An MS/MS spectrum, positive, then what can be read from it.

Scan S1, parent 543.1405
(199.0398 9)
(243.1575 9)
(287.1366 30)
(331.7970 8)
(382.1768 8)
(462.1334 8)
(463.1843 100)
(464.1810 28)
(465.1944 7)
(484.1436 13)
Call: Ion formula probably C24H28N2NaO9S+. Another ion of the same compound would help confirm this. Estimated probability 0.74. tR 3.1 min.
Peak assignments: m/z 287.1366 C14H20N2NaO3+; m/z 463.1843 C24H28N2NaO6+; m/z 484.1436 C23H27NNaO7S+

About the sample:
Organism or sample type: Homo sapiens
Mass spectrometer: impact
Clinical group: healthy
Extract: ethanol-water (9:1)
Method: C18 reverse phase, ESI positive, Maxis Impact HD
Material: feces
Time: day 0
Project: Malawi Legume Study
